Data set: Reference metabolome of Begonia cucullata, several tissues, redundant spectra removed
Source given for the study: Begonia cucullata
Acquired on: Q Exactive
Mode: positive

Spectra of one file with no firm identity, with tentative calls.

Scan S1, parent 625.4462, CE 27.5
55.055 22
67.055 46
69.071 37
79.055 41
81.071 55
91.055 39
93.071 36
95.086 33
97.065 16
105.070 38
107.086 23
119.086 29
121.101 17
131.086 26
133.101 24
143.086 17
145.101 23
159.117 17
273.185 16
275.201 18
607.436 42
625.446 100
Neutral losses: H2O to 607.436. Fragments: 607.436 C39H59O5+, 81.071 C6H9+, 79.055 C6H7+, 67.055 C5H7+. Ion formula probably C39H61O6+.

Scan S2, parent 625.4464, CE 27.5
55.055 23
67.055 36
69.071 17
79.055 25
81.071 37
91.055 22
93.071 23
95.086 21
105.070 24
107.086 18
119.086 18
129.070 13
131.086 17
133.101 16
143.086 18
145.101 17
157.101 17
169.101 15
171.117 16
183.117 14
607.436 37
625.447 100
Neutral losses: H2O to 607.436. Main product ions: 607.436 C39H59O5+, 81.071 C6H9+, 79.055 C6H7+, 67.055 C5H7+. Ion formula probably C39H61O6+.

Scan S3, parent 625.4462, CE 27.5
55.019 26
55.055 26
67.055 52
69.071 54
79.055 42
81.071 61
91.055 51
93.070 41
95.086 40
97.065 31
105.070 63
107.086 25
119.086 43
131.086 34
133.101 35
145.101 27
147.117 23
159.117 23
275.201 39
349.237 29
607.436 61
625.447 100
Neutral losses: H2O to 607.436. Ion formula probably C39H61O6+.

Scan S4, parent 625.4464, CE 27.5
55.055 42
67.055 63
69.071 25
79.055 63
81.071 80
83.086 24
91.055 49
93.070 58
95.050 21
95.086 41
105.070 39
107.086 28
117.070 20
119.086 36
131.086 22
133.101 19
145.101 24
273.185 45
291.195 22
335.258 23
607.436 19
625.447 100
Neutral losses: H2O to 607.436. Fragment formulas: 81.071 C6H9+, 79.055 C6H7+, 67.055 C5H7+. Ion formula probably C39H61O6+.

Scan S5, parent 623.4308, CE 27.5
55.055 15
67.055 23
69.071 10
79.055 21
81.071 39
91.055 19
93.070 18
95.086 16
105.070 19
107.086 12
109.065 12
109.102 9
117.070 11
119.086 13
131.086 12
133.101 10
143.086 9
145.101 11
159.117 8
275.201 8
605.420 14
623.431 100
Neutral losses: H2O to 605.420. Low-mass fragments fit 119.086 C9H11+, 109.065 C7H9O+, 105.070 C8H9+, 95.086 C7H11+, 93.070 C7H9+, 91.055 C7H7+, 81.071 C6H9+, 79.055 C6H7+. No formula scored well. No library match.

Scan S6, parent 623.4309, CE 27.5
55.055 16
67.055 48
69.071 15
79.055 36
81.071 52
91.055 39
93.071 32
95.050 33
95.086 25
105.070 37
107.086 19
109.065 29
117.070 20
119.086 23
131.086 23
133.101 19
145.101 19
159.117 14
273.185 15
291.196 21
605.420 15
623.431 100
Low-mass fragments fit 131.086 C10H11+, 119.086 C9H11+, 109.065 C7H9O+, 105.070 C8H9+, 95.086 C7H11+, 95.050 C6H7O+, 93.071 C7H9+, 91.055 C7H7+. No formula scored well. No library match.

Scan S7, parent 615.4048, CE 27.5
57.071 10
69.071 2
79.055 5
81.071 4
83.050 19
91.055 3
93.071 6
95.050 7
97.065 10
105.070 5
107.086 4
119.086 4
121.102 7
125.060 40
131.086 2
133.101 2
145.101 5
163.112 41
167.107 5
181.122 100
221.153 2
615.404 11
Candidate ion formulas, none certain: C40H55O5+ 0.74. Top candidate: [M+H]+ of C40H54O5. Assuming C40H55O5+: peaks explained: 181.122 C11H17O2+, 163.112 C11H15O+, 125.060 C7H9O2+, 97.065 C6H9O+, 83.050 C5H7O+, 57.071 C4H9+. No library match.

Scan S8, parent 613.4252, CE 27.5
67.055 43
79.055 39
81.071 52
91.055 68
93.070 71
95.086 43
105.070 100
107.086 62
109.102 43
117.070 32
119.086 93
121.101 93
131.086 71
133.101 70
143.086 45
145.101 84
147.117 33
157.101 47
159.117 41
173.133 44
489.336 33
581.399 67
Neutral losses: CH4O to 581.399. Assigned ions: 145.101 C11H13+, 121.101 C9H13+, 119.086 C9H11+, 105.070 C8H9+. Ion formula probably C41H57O4+.

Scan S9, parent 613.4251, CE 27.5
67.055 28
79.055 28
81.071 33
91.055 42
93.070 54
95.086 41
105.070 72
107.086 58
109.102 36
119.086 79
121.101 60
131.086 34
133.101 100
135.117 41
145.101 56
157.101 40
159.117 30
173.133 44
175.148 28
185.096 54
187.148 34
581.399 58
Neutral losses: CH4O to 581.399. Ion formula probably C41H57O4+.

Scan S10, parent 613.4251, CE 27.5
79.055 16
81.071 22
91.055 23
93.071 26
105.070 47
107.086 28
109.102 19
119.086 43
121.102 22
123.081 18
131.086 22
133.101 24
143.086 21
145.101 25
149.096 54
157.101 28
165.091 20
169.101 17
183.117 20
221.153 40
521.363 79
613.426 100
Low-mass fragments fit 157.101 C12H13+, 149.096 C10H13O+, 145.101 C11H13+, 133.101 C10H13+, 119.086 C9H11+, 107.086 C8H11+, 105.070 C8H9+, 93.071 C7H9+. Candidate ion formulas, none certain: C41H57O4+ 0.77. Top candidate: [M+H]+ of C41H56O4. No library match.

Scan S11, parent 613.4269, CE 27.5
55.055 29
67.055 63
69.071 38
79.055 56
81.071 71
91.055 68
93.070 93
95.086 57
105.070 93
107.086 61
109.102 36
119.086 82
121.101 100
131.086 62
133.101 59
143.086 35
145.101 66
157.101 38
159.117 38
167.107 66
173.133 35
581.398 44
Fragment formulas: 121.101 C9H13+, 119.086 C9H11+, 105.070 C8H9+, 93.070 C7H9+, 91.055 C7H7+, 81.071 C6H9+. Ion formula probably C41H57O4+.

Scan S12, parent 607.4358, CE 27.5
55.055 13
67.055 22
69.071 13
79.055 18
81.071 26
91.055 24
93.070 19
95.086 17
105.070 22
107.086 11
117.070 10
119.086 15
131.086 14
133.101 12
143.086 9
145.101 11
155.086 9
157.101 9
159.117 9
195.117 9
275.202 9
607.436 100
Low-mass fragments fit 133.101 C10H13+, 131.086 C10H11+, 119.086 C9H11+, 105.070 C8H9+, 95.086 C7H11+, 93.070 C7H9+, 91.055 C7H7+, 81.071 C6H9+. No formula scored well. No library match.

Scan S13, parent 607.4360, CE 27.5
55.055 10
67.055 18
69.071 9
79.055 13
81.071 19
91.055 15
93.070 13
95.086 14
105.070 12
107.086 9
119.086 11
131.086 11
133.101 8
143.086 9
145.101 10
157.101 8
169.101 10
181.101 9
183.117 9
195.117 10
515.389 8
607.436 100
Low-mass fragments fit 169.101 C13H13+, 131.086 C10H11+, 119.086 C9H11+, 105.070 C8H9+, 95.086 C7H11+, 93.070 C7H9+, 91.055 C7H7+, 81.071 C6H9+. No formula scored well. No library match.

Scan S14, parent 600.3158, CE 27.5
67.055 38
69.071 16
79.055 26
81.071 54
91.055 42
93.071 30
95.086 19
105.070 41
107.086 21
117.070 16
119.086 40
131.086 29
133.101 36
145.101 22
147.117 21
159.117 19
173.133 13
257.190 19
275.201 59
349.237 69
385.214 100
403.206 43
Low-mass fragments fit 145.101 C11H13+, 133.101 C10H13+, 131.086 C10H11+, 119.086 C9H11+, 107.086 C8H11+, 105.070 C8H9+, 93.071 C7H9+, 91.055 C7H7+. No formula scored well. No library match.

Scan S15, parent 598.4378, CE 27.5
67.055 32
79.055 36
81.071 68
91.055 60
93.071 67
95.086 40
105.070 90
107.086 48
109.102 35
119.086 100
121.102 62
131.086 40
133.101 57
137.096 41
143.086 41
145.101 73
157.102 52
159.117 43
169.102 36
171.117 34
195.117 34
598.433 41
Low-mass fragments fit 157.102 C12H13+, 145.101 C11H13+, 133.101 C10H13+, 121.102 C9H13+, 119.086 C9H11+, 105.070 C8H9+, 93.071 C7H9+, 91.055 C7H7+. No formula scored well. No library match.

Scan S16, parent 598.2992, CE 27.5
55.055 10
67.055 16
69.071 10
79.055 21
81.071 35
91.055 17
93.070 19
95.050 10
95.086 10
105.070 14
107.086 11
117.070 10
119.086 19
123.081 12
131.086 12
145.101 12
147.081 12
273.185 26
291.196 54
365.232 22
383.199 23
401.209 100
Low-mass fragments fit 145.101 C11H13+, 123.081 C8H11O+, 119.086 C9H11+, 105.070 C8H9+, 93.070 C7H9+, 91.055 C7H7+, 81.071 C6H9+, 79.055 C6H7+. Candidate ion formulas, none certain: C31H45NNaO9+ 0.19. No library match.

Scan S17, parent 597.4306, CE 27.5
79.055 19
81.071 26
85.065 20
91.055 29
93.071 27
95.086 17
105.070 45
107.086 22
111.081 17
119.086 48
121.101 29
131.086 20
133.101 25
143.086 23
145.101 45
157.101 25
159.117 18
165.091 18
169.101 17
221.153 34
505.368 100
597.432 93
Candidate ion formulas, none certain: C41H57O3+ 0.83. Top candidate: [M+H]+ of C41H56O3. Assuming C41H57O3+: assigned ions: 505.368 C34H49O3+, 145.101 C11H13+, 119.086 C9H11+, 105.070 C8H9+. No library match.

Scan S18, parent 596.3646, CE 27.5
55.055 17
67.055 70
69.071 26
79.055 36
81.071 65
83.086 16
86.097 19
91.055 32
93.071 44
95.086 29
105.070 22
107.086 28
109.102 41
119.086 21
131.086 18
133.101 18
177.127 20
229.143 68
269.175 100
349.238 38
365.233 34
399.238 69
Ion formula probably C28H54NO12+. This spectrum alone may not be enough to confirm it.

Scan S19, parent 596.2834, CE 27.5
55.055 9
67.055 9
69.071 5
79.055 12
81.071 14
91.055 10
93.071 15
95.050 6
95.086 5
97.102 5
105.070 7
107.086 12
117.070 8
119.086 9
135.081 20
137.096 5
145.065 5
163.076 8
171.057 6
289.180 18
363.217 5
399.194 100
Low-mass fragments fit 135.081 C9H11O+, 119.086 C9H11+, 117.070 C9H9+, 107.086 C8H11+, 105.070 C8H9+, 93.071 C7H9+, 91.055 C7H7+, 81.071 C6H9+. Candidate ion formulas, none certain: C31H43NNaO9+ 0.20; C26H47NO12P+ 0.18. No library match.

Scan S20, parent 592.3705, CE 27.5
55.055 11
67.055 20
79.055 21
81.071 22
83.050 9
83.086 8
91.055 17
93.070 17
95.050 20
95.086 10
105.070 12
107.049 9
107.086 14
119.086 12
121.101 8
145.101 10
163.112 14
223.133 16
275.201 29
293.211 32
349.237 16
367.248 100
Low-mass fragments fit 163.112 C11H15O+, 119.086 C9H11+, 107.086 C8H11+, 105.070 C8H9+, 95.050 C6H7O+, 93.070 C7H9+, 91.055 C7H7+, 81.071 C6H9+. No formula scored well. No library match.

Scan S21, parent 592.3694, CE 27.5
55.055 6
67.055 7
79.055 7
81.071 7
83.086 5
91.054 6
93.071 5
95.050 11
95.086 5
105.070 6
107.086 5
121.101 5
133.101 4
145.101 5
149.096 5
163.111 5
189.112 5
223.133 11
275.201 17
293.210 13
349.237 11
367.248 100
Low-mass fragments fit 107.086 C8H11+, 105.070 C8H9+, 95.050 C6H7O+, 93.071 C7H9+, 91.054 C7H7+, 83.086 C6H11+, 79.055 C6H7+. No formula scored well. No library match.

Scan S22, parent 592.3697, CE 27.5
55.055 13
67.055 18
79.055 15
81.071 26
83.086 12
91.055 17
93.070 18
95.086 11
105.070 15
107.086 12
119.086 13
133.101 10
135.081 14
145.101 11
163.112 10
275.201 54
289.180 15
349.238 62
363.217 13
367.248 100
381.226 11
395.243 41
Low-mass fragments fit 145.101 C11H13+, 135.081 C9H11O+, 119.086 C9H11+, 107.086 C8H11+, 105.070 C8H9+, 95.086 C7H11+, 93.070 C7H9+, 91.055 C7H7+. No formula scored well. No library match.
